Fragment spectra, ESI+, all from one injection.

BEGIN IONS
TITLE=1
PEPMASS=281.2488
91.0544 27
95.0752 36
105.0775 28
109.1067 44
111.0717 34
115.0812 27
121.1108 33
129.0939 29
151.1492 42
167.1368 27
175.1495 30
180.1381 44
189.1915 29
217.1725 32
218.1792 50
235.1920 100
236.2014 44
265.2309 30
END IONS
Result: Ion formula C18H33O2+; adduct and structure open. A better scan would help confirm this. Some main peaks are unassigned, so the spectrum may be mixed. tR 482 s.

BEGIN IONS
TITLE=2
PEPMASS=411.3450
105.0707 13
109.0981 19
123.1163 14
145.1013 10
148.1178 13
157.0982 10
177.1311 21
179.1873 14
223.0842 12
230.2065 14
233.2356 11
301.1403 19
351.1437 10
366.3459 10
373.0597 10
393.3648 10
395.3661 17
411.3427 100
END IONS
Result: Low-mass fragments fit 145.1013 C11H13+, 123.1163 C9H15+, 105.0707 C8H9+. No formula scored well. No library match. tR 507 s.

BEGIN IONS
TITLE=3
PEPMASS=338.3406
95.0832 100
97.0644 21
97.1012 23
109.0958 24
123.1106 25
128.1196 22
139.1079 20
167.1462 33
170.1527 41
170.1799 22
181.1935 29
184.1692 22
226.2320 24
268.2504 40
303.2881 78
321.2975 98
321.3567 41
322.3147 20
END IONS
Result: Ion formula C22H44NO+; adduct and structure open. A better scan would help confirm this. tR 506 s.

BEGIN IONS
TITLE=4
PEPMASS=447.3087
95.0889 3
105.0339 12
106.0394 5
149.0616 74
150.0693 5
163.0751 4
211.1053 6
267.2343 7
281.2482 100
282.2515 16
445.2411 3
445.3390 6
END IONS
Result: C27H43O5+; most likely C27H42O5 as [M+H]+. No structure assigned. A better scan would help confirm this. tR 506 s.
Ranked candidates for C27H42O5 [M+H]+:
  17% CCCCCCC=CCCCCCCCC(=O)OCCOCCOC(=O)c1ccccc1 (in silico)
  83% not listed

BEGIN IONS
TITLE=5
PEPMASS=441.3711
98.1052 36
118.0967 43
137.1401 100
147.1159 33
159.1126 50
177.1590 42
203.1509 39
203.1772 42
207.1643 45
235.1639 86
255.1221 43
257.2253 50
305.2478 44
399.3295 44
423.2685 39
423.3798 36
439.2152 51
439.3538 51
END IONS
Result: Best ion formula, uncertain: C30H49O2+. Some main peaks are unassigned, so the spectrum may be mixed. tR 493 s.

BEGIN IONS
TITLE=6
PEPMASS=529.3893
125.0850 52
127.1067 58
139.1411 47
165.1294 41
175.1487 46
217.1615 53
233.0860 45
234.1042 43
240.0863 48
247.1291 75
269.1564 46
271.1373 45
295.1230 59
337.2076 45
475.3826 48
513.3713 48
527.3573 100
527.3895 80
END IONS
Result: Best ion formula, uncertain: C33H53O5+. A better scan would help confirm this. tR 483 s.

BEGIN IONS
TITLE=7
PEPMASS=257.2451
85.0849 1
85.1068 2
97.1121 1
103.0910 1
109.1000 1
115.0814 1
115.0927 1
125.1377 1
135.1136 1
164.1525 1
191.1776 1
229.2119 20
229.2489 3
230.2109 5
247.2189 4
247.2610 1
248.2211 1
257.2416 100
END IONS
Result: Neutral losses: CO to 229.2489, C2H4 to 229.2119. No formula scored well. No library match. tR 495 s.

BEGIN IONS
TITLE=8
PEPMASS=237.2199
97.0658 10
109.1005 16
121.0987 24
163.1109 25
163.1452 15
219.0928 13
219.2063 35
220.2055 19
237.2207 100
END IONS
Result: C16H29O+; most likely C16H28O as [M+H]+. No structure assigned. tR 493 s.

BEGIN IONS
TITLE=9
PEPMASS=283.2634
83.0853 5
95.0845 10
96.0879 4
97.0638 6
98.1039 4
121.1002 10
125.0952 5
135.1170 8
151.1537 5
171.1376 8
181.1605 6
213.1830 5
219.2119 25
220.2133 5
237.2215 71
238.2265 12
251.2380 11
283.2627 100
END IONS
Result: Neutral losses: CH4O to 251.2380, C2H6O to 237.2215. C18H35O2+; most likely C18H34O2 as [M+H]+. No structure assigned. tR 505 s.

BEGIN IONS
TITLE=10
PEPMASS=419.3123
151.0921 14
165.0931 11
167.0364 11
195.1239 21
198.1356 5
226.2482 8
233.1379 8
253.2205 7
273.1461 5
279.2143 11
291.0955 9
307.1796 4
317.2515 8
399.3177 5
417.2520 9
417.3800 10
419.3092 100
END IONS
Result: Best ion formula, uncertain: C24H44NaO4+. A better scan would help confirm this. tR 488 s.

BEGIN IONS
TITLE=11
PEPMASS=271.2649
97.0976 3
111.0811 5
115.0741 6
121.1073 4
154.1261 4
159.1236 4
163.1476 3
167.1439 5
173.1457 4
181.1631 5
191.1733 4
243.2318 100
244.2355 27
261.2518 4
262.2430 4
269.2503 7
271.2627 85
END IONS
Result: Neutral losses: C2H4 to 243.2318. C17H35O2+; most likely C17H34O2 as [M+H]+. No structure assigned. Class: Fatty Acyls. A better scan would help confirm this. tR 511 s.
Ranked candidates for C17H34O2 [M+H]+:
  41% Ethyl pentadecanoate, CCCCCCCCCCCCCCC(=O)OCC
  59% not listed

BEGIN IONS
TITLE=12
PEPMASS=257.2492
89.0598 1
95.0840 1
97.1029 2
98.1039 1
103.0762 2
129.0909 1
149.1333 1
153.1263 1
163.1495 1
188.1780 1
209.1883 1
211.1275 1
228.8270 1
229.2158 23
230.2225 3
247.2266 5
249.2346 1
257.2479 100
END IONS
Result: Tentatively Ethyl myristate, CCCCCCCCCCCCCC(=O)OCC or a related isomer (C16H32O2, [M+H]+). tR 496 s.
Ranked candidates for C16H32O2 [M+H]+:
  66% Ethyl myristate, CCCCCCCCCCCCCC(=O)OCC
  34% not listed

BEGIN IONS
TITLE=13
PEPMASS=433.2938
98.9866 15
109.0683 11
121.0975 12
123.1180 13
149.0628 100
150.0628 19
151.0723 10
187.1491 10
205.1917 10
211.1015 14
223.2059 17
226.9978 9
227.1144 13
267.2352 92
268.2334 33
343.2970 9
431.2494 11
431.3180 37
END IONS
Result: Best ion formula, uncertain: C26H41O5+. Another ion of the same compound would help confirm this. Some main peaks are unassigned, so the spectrum may be mixed. tR 494 s.

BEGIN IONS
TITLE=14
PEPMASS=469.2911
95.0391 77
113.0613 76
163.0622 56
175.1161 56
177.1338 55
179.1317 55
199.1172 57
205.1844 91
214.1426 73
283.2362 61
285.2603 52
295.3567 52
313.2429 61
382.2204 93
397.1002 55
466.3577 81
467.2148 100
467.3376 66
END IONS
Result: Best ion formula, uncertain: C27H42NaO5+. Another ion of the same compound would help confirm this. tR 506 s.

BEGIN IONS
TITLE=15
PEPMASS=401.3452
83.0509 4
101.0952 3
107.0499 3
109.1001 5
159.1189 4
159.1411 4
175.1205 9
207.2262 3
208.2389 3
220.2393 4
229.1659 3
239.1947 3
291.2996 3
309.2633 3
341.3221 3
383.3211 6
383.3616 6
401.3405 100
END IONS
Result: Neutral losses: C2H4O2 to 341.3221. Low-mass fragments fit 107.0499 C7H7O+. No formula scored well. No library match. tR 490 s.

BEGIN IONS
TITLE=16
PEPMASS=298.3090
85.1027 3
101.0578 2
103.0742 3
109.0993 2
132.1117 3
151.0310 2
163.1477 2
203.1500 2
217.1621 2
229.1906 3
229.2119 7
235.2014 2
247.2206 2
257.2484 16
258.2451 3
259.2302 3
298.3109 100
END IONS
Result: Best ion formula, uncertain: C19H40NO+. tR 499 s.

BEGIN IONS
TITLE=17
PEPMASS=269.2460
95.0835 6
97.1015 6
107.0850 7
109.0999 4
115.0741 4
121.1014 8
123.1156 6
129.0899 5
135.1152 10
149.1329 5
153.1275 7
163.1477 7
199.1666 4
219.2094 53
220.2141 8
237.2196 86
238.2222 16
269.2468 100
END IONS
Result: Neutral losses: CH4O to 237.2196. Ion formula C17H33O2+; adduct and structure open. tR 492 s.

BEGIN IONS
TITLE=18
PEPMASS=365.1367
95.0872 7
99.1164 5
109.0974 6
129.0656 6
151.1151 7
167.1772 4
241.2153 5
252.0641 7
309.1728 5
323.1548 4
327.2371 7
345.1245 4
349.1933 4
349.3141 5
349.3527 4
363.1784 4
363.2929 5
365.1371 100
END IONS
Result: Best ion formula, uncertain: C20H22NaO5+. A better scan would help confirm this. tR 488 s.

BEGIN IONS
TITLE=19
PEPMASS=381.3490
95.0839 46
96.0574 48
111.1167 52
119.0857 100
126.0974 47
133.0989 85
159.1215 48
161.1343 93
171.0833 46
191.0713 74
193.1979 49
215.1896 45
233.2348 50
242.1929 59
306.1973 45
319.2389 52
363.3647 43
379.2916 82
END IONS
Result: Low-mass fragments fit 119.0857 C9H11+, 111.1167 C8H15+. No formula scored well. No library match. tR 494 s.

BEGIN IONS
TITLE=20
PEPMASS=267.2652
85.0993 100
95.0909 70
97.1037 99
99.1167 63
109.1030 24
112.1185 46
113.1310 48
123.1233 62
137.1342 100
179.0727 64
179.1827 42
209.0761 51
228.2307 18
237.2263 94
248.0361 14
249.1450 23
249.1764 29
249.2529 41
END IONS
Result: Neutral losses: H2O to 249.2529. Ion formula C18H35O+; adduct and structure open. A better scan would help confirm this. Some main peaks are unassigned, so the spectrum may be mixed. tR 495 s.

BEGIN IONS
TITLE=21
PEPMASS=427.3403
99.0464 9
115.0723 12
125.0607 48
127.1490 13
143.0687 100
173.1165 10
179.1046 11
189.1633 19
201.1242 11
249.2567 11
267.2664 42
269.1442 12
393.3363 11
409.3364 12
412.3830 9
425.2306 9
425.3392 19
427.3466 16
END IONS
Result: Best ion formula, uncertain: C25H47O5+. tR 498 s.
Ranked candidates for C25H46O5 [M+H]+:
  4% (2-hydroxy-3-prop-2-enoyloxybutyl) octadecanoate, C=CC(=O)OC(C)C(O)COC(=O)CCCCCCCCCCCCCCCCC
  3% 7-octadecanoyloxy-7-oxoheptanoic acid, CCCCCCCCCCCCCCCCCC(=O)OC(=O)CCCCCC(=O)O
  93% not listed

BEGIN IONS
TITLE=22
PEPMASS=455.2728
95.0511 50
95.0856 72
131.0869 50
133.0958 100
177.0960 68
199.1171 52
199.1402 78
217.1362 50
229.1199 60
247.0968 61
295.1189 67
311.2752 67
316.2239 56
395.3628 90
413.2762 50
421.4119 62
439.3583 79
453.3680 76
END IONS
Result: Best ion formula, uncertain: C26H40NaO5+. Another ion of the same compound would help confirm this. tR 492 s.

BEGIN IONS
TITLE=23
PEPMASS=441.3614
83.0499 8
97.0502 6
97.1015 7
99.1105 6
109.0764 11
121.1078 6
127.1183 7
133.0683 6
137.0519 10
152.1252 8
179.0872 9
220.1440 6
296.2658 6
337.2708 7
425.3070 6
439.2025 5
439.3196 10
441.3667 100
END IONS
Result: Low-mass fragments fit 109.0764 C6H9N2+, 97.1015 C7H13+, 83.0499 C5H7O+. No formula scored well. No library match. tR 486 s.

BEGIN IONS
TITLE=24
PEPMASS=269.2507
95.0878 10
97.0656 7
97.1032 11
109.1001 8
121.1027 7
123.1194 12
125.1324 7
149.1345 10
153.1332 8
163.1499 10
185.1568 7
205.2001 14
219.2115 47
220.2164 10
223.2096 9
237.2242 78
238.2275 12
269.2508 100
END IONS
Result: Neutral losses: CH4O to 237.2242, C2H6O to 223.2096. No formula scored well. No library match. tR 489 s.

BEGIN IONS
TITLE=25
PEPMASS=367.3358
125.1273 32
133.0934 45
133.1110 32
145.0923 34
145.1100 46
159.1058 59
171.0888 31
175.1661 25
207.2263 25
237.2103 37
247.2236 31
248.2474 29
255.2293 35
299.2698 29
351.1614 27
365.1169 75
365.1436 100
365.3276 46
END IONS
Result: Best ion formula, uncertain: C27H43+. A better scan would help confirm this. Some main peaks are unassigned, so the spectrum may be mixed. tR 481 s.

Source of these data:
Organism or sample type: Homo sapiens
MS platform: maXis
Preparation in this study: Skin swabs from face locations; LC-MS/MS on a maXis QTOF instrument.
This injection: material: facial skin swab; time: end of washout, week 4; treatment: no cleanser (washout, water only)
Title: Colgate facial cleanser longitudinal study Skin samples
Tags: Facial cleanser, skin, temporal
Accession: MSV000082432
